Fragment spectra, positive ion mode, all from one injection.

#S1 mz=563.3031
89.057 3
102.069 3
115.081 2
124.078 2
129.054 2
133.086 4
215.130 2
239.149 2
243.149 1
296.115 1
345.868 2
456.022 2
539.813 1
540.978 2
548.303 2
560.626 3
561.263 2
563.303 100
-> Ion formula C25H48NaO12+; adduct and structure open. This ion alone may not settle the call. Retention time: 3.8 min.

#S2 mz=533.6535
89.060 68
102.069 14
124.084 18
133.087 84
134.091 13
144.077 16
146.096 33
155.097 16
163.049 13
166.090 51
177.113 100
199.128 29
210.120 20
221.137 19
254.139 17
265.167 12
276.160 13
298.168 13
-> Low-mass fragments fit 146.096 C10H12N+, 144.077 C5H10N3O2+. No formula scored well. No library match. Retention time: 3.8 min.

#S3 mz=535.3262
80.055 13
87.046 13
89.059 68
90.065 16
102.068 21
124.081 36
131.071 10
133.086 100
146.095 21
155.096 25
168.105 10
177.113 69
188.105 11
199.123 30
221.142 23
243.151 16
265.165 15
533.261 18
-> Tentative composition C30H47O8+. A better scan would help confirm this. Retention time: 3.8 min.
Peak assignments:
  m/z 131.071 C6H11O3+
  m/z 265.165 C12H25O6+

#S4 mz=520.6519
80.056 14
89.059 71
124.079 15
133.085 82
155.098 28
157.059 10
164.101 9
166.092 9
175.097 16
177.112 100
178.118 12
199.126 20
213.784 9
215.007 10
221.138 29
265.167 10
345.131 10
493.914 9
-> Low-mass fragments fit 89.059 C4H9O2+. Possible markers: 89.059 (polyethylene glycol unit). No formula scored well. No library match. Retention time: 3.8 min.

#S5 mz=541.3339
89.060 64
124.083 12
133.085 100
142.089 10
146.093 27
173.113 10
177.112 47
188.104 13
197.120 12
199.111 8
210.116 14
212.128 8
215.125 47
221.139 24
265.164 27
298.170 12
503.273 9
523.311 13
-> Tentative composition C27H50NaO9+. This spectrum alone may not be enough to confirm it. Retention time: 3.8 min.
Peak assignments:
  m/z 89.060 C4H9O2+
  m/z 199.111 C14H15O+
  m/z 215.125 C9H20NaO4+
  m/z 265.164 C12H25O6+
Possible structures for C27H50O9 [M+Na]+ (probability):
  CCCCCCCCC(CC(=O)O)OC(=O)CC(CCCCCCC)OC1OC(C)C(O)C(O)C1O (in silico) (0.09)
  CCCCCCCC(CC(=O)OC)OC(=O)CC(CCCCCCC)OC1OC(C)C(O)C(O)C1O (in silico) (0.03)
  other (0.88)

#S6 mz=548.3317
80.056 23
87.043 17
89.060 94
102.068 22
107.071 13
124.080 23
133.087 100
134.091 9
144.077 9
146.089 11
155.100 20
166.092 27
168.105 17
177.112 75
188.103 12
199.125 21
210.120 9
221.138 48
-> Low-mass fragments fit 144.077 C5H10N3O2+, 89.060 C4H9O2+. Possible markers: 89.060 (polyethylene glycol unit). No formula scored well. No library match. Retention time: 3.9 min.

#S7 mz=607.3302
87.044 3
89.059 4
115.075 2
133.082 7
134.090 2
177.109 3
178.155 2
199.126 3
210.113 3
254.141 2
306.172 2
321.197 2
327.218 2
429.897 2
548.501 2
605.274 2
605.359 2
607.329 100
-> Tentative composition C29H51O13+. A better scan would help confirm this. Retention time: 3.9 min.

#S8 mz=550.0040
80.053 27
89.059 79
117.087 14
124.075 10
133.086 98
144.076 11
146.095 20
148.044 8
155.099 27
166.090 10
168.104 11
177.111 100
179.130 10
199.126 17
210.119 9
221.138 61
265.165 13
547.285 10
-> Low-mass fragments fit 144.076 C5H10N3O2+, 89.059 C4H9O2+. Possible markers: 89.059 (polyethylene glycol unit). No formula scored well. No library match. Retention time: 3.9 min.

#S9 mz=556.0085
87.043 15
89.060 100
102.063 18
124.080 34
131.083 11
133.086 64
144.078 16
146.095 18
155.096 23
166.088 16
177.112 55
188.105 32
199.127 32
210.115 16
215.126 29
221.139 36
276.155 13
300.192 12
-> No formula scored well. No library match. Retention time: 3.9 min.

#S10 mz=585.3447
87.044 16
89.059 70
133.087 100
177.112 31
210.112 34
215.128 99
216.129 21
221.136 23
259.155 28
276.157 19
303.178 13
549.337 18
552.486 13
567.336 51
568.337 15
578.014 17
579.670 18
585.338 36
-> Low-mass fragments fit 89.059 C4H9O2+, 87.044 C4H7O2+. Possible markers: 89.059 (polyethylene glycol unit). No formula scored well. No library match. Retention time: 3.9 min.

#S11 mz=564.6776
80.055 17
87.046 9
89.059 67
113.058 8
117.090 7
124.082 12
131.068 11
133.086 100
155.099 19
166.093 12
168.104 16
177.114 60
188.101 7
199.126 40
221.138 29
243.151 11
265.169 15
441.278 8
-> Low-mass fragments fit 89.059 C4H9O2+. Possible markers: 89.059 (polyethylene glycol unit). No formula scored well. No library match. Retention time: 3.9 min.

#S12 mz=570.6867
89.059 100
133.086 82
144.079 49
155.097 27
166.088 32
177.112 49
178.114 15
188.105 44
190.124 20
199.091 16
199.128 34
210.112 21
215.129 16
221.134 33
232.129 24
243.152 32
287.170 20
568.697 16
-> Low-mass fragments fit 89.059 C4H9O2+. Possible markers: 89.059 (polyethylene glycol unit). No formula scored well. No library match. Retention time: 3.9 min.

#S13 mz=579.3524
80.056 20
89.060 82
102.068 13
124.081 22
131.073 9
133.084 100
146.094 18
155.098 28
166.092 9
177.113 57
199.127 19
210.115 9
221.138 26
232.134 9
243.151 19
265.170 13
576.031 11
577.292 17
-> Tentative composition C32H51O9+. A better scan would help confirm this. Some main peaks are unassigned, so the spectrum may be mixed. Retention time: 3.9 min.

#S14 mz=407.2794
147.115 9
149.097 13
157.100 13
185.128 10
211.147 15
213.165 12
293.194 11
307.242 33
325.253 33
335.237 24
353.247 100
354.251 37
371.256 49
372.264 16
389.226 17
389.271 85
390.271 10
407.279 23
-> Ion formula C24H39O5+; adduct and structure open. A better scan would help confirm this. Retention time: 3.9 min.

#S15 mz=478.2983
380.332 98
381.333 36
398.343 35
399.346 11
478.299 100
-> Tentative composition C27H44NO4S+. A better scan would help confirm this. Retention time: 3.9 min.

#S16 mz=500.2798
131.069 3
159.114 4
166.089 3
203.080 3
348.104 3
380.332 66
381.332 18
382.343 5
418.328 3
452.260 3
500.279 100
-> Tentative composition C27H43NNaO4S+. This ion alone may not settle the call. Retention time: 3.9 min.

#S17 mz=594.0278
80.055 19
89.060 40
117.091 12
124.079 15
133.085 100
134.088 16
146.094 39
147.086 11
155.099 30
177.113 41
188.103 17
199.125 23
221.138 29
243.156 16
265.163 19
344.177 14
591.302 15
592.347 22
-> Low-mass fragments fit 117.091 C6H13O2+, 89.060 C4H9O2+. Possible markers: 89.060 (polyethylene glycol unit). No formula scored well. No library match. Retention time: 3.9 min.

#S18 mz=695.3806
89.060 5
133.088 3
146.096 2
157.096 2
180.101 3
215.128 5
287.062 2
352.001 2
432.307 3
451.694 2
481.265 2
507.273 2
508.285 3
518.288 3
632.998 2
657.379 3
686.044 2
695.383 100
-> Tentative composition C31H60NaO15+. This ion alone may not settle the call. Retention time: 3.9 min.

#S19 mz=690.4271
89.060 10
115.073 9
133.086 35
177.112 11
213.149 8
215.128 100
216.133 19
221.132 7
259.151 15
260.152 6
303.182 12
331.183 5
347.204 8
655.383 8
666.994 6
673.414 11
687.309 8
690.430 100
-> Low-mass fragments fit 89.060 C4H9O2+. No formula scored well. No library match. Retention time: 4.0 min.

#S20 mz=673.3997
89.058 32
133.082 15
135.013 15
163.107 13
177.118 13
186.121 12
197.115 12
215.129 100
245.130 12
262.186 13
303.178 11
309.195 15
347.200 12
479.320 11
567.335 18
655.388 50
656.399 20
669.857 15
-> Tentative composition C31H61O15+. A better scan would help confirm this. Retention time: 4.0 min.

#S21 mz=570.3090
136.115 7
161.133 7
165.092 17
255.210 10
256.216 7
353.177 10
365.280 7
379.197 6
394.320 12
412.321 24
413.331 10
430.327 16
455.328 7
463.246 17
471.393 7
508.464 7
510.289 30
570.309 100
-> Tentative composition C29H48NO8S+. A better scan would help confirm this. Retention time: 4.0 min.

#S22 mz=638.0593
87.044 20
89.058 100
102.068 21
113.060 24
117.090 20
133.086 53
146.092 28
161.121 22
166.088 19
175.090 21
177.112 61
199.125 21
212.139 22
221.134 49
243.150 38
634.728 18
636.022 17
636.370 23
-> Low-mass fragments fit 146.092 C5H12N3O2+. No formula scored well. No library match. Retention time: 4.0 min.

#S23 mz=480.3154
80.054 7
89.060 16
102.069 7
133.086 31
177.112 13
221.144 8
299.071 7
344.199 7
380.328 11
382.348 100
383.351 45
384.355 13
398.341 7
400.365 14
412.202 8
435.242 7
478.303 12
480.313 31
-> Tentative composition C27H46NO4S+. A better scan would help confirm this. Retention time: 4.0 min.

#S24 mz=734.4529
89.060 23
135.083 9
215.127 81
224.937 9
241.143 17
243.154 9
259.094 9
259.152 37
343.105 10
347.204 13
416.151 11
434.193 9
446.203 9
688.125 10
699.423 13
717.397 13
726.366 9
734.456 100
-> Ion formula C33H68NO16+; adduct and structure open. A better scan would help confirm this. Retention time: 4.0 min.

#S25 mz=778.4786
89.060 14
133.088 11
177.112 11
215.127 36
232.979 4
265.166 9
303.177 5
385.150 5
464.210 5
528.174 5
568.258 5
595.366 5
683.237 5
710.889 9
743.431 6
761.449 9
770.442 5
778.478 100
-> Ion formula C35H72NO17+; adduct and structure open. A better scan would help confirm this. Retention time: 4.0 min.

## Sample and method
Source: Homo sapiens
Instrument: maXis
Study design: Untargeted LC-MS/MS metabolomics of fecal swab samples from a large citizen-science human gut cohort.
Clinical group: unhealthy (not otherwise specified)
Extract: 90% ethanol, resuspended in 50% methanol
Material: feces
Study: AmericanGut3K dataset
Keywords: Fecal
